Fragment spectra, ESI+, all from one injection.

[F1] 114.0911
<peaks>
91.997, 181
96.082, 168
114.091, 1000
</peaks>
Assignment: The ion is C6H12NO+. A better scan would help confirm this. Eluted at 5.5 min.

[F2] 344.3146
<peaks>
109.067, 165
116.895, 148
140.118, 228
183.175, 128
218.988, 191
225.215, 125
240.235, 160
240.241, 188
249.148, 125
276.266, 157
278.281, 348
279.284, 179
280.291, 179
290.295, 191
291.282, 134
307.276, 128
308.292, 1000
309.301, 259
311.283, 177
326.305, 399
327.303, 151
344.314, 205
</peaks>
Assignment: Best ion formula, uncertain: C20H42NO3+. Eluted at 5.5 min.

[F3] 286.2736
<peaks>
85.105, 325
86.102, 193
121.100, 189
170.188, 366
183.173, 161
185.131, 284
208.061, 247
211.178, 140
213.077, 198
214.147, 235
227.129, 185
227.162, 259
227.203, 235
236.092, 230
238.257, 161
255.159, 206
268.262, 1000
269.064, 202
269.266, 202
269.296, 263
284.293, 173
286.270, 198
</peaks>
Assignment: Best ion formula, uncertain: C17H36NO2+. Some main peaks are unassigned, so the spectrum may be mixed. Eluted at 5.4 min.

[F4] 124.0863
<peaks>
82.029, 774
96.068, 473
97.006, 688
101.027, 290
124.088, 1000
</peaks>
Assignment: Best ion formula, uncertain: C6H10N3+. A better scan would help confirm this. Eluted at 5.2 min.

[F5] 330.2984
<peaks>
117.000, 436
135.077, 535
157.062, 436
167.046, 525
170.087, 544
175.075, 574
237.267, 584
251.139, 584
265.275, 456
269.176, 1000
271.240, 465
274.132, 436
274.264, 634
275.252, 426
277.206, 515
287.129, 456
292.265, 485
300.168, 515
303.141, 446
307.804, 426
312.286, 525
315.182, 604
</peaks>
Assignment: Best ion formula, uncertain: C19H40NO3+. A better scan would help confirm this. Some main peaks are unassigned, so the spectrum may be mixed. Eluted at 5.2 min.

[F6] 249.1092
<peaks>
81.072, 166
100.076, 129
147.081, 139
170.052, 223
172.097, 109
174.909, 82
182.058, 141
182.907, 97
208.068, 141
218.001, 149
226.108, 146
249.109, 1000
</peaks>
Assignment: Best ion formula, uncertain: C12H18NaO4+. This ion alone may not settle the call. Eluted at 5.3 min.

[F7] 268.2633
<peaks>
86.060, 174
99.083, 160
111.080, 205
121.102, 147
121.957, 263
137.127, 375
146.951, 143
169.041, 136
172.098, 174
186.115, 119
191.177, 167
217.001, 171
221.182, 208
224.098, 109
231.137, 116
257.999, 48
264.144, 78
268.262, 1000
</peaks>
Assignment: Best ion formula, uncertain: C17H34NO+. A better scan would help confirm this. Eluted at 5.4 min.

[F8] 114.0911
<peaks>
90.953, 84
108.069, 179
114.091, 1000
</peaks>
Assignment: The ion is C6H12NO+. A better scan would help confirm this. Eluted at 5.3 min.

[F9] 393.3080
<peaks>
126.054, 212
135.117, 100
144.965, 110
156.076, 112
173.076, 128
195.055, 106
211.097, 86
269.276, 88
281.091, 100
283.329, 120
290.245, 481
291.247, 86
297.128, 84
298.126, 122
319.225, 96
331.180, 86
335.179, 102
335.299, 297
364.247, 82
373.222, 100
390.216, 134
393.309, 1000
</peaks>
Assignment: Best ion formula, uncertain: C21H42N2NaO3+. This ion alone may not settle the call. Eluted at 5.4 min.

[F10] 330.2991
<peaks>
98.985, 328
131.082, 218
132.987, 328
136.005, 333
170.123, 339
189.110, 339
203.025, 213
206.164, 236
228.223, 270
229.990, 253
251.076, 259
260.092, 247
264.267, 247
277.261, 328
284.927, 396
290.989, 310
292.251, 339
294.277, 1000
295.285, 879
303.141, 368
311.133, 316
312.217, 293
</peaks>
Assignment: Best ion formula, uncertain: C19H40NO3+. A better scan would help confirm this. Some main peaks are unassigned, so the spectrum may be mixed. Eluted at 5.2 min.

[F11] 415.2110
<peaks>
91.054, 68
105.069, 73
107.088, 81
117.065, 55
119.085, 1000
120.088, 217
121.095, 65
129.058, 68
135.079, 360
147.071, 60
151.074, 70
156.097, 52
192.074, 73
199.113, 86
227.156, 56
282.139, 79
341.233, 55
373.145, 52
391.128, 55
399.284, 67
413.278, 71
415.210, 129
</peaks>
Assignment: Ion C24H31O6+, likely [M+H]+ of C24H30O6; structure open. Confidence 0.80. Eluted at 5.4 min.
Assigned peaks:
  91.054 C7H7+
  105.069 C8H9+
  119.085 C9H11+
  135.079 C9H11O+
  199.113 C14H15O+
  415.210 precursor

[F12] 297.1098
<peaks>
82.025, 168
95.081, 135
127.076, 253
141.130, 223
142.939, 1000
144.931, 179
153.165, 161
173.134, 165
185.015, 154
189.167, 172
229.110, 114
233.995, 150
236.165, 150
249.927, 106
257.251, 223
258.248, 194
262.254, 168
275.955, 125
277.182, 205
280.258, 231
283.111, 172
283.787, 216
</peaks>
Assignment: Best ion formula, uncertain: C13H17N2O6+. This spectrum alone may not be enough to confirm it. Some main peaks are unassigned, so the spectrum may be mixed. Eluted at 5.2 min.

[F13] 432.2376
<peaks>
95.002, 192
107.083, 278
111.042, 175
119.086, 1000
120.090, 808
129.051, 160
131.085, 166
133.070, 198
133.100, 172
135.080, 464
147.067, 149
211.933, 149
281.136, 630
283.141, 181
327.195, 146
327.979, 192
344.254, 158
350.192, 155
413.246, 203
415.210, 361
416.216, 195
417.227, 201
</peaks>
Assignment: Best ion formula, uncertain: C24H34NO6+. Confidence 0.67. Eluted at 5.4 min.
Assigned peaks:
  111.042 C6H7O2+
  119.086 C9H11+
  131.085 C10H11+
  133.100 C10H13+
  135.080 C9H11O+
  281.136 C15H21O5+
  327.195 C21H27O3+
  415.210 C24H31O6+ (loss of NH3)

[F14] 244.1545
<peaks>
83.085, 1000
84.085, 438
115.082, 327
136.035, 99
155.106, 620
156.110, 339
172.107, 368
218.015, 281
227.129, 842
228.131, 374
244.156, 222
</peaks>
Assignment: Best ion formula, uncertain: C12H22NO4+. Confidence 0.78. Eluted at 5.3 min.
Assigned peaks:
  83.085 C6H11+
  155.106 C9H15O2+ (loss of C3H7NO2)
  227.129 C12H19O4+ (loss of NH3)
  244.156 precursor

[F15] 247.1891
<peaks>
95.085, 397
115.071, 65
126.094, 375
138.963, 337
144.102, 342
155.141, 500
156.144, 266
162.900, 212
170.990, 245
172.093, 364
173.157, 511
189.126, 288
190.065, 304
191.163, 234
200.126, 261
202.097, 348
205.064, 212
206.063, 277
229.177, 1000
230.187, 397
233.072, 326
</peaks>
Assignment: The ion is C13H27O4+. Some main peaks are unassigned, so the spectrum may be mixed. Eluted at 5.2 min.

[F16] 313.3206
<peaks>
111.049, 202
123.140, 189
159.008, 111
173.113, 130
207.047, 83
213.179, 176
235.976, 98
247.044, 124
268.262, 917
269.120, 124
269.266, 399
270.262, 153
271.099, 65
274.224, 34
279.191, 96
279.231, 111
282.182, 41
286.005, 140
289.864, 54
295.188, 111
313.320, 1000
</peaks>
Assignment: Best ion formula, uncertain: C19H41N2O+. A better scan would help confirm this. Eluted at 5.5 min.

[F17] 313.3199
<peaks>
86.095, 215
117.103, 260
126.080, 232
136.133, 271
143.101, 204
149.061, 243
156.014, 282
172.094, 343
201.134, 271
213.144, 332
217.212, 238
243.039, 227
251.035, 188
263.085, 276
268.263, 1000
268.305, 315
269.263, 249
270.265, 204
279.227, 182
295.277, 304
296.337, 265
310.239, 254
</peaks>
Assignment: Precursor loses C2H7N to 268.263. Fragments with one fitting formula: 117.103 C5H13N2O+. Eluted at 5.5 min.

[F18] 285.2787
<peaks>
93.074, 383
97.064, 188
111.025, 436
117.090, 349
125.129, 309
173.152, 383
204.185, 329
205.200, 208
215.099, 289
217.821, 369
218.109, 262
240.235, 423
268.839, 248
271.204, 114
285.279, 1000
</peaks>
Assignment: Best ion formula, uncertain: C18H37O2+. A better scan would help confirm this. Some main peaks are unassigned, so the spectrum may be mixed. Eluted at 5.5 min.

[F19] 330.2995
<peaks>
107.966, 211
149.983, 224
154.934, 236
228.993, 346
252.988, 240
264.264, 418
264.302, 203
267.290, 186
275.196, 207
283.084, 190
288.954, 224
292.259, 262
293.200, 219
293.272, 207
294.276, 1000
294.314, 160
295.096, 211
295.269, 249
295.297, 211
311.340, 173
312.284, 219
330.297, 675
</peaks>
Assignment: Best ion formula, uncertain: C19H40NO3+. Some main peaks are unassigned, so the spectrum may be mixed. Eluted at 5.3 min.

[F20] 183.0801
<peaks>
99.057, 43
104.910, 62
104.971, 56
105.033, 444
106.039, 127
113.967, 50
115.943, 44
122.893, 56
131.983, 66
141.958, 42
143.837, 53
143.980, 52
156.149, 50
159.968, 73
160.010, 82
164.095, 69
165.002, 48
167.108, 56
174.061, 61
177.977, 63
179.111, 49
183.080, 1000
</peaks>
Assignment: The ion is C13H11O+. A better scan would help confirm this. Eluted at 5.2 min.

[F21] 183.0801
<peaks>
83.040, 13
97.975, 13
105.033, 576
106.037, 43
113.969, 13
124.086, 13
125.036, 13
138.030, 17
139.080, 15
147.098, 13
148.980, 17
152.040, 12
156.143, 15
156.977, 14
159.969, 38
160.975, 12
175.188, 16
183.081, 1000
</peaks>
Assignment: Likely Benzophenone, O=C(c1ccccc1)c1ccccc1 (C13H10O, [M+H]+). Likely class: Benzene and substituted derivatives. A better scan would help confirm this. Confidence 0.87. Eluted at 5.2 min.
Assigned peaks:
  105.033 C7H5O+ benzoyl
  183.081 precursor
Candidates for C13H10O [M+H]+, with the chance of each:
  Benzophenone, O=C(c1ccccc1)c1ccccc1 (0.87)
  other (0.13)

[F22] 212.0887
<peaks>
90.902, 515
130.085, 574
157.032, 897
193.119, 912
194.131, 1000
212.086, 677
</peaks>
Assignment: Best ion formula, uncertain: C8H15NNaO4+. This ion alone may not settle the call. Some main peaks are unassigned, so the spectrum may be mixed. Eluted at 5.3 min.

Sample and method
Species: Homo sapiens
Acquired on: maXis
Sample metadata: clinical group: healthy; method: C18 positive ESI, maXis Q-TOF; time: week 0; treatment: personal products before study; material: skin swab, Face
Data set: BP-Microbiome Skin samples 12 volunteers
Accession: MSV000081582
